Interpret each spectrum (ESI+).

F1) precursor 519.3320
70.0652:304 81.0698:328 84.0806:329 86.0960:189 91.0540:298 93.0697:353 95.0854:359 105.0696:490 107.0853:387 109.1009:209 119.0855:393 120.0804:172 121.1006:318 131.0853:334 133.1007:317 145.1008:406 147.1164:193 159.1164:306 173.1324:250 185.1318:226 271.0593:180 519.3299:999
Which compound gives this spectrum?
Fragments with one fitting formula: 173.1324 C13H17+, 159.1164 C12H15+, 147.1164 C11H15+, 145.1008 C11H13+, 133.1007 C10H13+, 131.0853 C10H11+, 121.1006 C9H13+, 120.0804 C8H10N+, 119.0855 C9H11+, 109.1009 C8H13+, 107.0853 C8H11+, 105.0696 C8H9+, 95.0854 C7H11+, 93.0697 C7H9+, 91.0540 C7H7+, 86.0960 C5H12N+, 84.0806 C5H10N+, 81.0698 C6H9+, 70.0652 C4H8N+. Commonly read as 120.0804 (phenylalanine immonium), 91.0540 (benzyl or tropylium), 86.0960 (leucine or isoleucine immonium), though other structures fit. Ranked ion formulas (unconfirmed): C31H43N4O3+ 0.16. Energy setting: 27.5.

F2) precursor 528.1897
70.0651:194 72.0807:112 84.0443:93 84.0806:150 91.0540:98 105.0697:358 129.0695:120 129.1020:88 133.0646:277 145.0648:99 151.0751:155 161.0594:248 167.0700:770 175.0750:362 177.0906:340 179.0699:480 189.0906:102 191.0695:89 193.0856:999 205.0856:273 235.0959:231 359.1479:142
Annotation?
Ranked ion formulas (unconfirmed): C24H34NO10S+ 0.68. Under C24H34NO10S+: peaks explained: 359.1479 C20H23O6+, 235.0959 C13H15O4+, 205.0856 C12H13O3+, 193.0856 C11H13O3+, 191.0695 C11H11O3+, 189.0906 C12H13O2+, 179.0699 C10H11O3+, 177.0906 C11H13O2+, 175.0750 C11H11O2+, 167.0700 C9H11O3+, 161.0594 C10H9O2+, 151.0751 C9H11O2+, 145.0648 C10H9O+, 133.0646 C9H9O+, 129.0695 C10H9+, 105.0697 C8H9+, 91.0540 C7H7+. Energy setting: 27.5.

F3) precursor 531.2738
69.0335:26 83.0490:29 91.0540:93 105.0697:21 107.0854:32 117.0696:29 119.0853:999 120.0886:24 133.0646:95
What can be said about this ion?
Ranked ion formulas (unconfirmed): C33H39O6+ 0.81. Under C33H39O6+: fragment formulas: 133.0646 C9H9O+, 119.0853 C9H11+, 91.0540 C7H7+. Energy setting: 27.5.

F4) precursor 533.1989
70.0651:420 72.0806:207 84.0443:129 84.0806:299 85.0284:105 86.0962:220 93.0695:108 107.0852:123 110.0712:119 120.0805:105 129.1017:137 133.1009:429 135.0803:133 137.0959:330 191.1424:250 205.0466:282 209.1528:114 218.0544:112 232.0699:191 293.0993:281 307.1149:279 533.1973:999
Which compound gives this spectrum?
Fragments with one fitting formula: 137.0959 C9H13O+, 135.0803 C9H11O+, 133.1009 C10H13+, 129.1017 C6H13N2O+, 120.0805 C8H10N+, 110.0712 C5H8N3+, 107.0852 C8H11+, 93.0695 C7H9+, 86.0962 C5H12N+, 85.0284 C4H5O2+, 84.0806 C5H10N+, 84.0443 C4H6NO+, 72.0806 C4H10N+, 70.0651 C4H8N+. Commonly read as 120.0805 (phenylalanine immonium), 110.0712 (histidine immonium), 86.0962 (leucine or isoleucine immonium), though other structures fit. Ranked ion formulas (unconfirmed): C23H29N6O9+ 0.13. Energy setting: 27.5.

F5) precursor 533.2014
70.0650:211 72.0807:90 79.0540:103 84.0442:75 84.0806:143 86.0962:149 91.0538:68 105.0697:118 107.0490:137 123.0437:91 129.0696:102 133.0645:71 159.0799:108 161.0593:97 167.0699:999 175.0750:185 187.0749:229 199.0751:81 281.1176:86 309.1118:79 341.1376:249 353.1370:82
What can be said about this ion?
Fragments with one fitting formula: 129.0696 C10H9+, 123.0437 C7H7O2+, 107.0490 C7H7O+, 105.0697 C8H9+, 91.0538 C7H7+, 86.0962 C5H12N+, 84.0806 C5H10N+, 84.0442 C4H6NO+, 79.0540 C6H7+, 72.0807 C4H10N+, 70.0650 C4H8N+. Commonly read as 70.0650 (proline immonium), though other structures fit. Energy setting: 27.5.

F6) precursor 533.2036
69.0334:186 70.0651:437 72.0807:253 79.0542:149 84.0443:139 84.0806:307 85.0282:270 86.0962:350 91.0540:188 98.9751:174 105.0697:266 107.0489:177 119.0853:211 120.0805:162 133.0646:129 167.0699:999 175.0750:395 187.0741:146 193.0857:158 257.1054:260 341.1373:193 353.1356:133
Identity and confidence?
Fragments with one fitting formula: 120.0805 C8H10N+, 119.0853 C9H11+, 107.0489 C7H7O+, 105.0697 C8H9+, 91.0540 C7H7+, 86.0962 C5H12N+, 85.0282 C4H5O2+, 84.0806 C5H10N+, 84.0443 C4H6NO+, 79.0542 C6H7+, 72.0807 C4H10N+, 70.0651 C4H8N+, 69.0334 C4H5O+. Commonly read as 120.0805 (phenylalanine immonium), 91.0540 (benzyl or tropylium), 86.0962 (leucine or isoleucine immonium), though other structures fit. Ranked ion formulas (unconfirmed): C23H34N4NaO7S+ 0.08. Energy setting: 27.5.

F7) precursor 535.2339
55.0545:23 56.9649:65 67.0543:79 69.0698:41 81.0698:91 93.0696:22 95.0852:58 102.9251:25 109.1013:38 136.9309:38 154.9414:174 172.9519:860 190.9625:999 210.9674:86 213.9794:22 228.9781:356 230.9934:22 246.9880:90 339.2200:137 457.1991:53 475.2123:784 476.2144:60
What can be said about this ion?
Mass differences fit C2H4O2 to 475.2123. Fragments with one fitting formula: 95.0852 C7H11+, 81.0698 C6H9+, 67.0543 C5H7+. Energy setting: 27.5.

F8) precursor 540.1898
70.0651:667[C4H8N+] 72.0807:235[C4H10N+] 81.0697:226[C6H9+] 84.0443:279[C4H6NO+] 84.0806:410[C5H10N+] 86.0963:342[C5H12N+] 91.0540:461[C7H7+] 93.0334:208[C6H5O+] 93.0697:287[C7H9+] 106.0411:651[C7H6O+•] 107.0852:306[C8H11+] 121.0645:708[C8H9O+] 125.0595:210[C7H9O2+] 135.0801:620[C9H11O+] 137.0595:468[C8H9O2+] 149.0594:931[C9H9O2+] 153.0907:238[C9H13O2+] 163.0750:277[C10H11O2+] 177.0543:387[C10H9O3+] 181.0854:472[C10H13O3+] 209.0803:999[C11H13O4+] 361.0910:310
What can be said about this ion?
Ion formula probably C26H30N5O6S+. The call may need more than this one scan. Energy setting: 27.5.

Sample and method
Organism listed for the study: Manihot esculenta
Mass spectrometer: Q Exactive
Project: Reference metabolome of Manihot esculenta, several tissues, redundant spectra removed
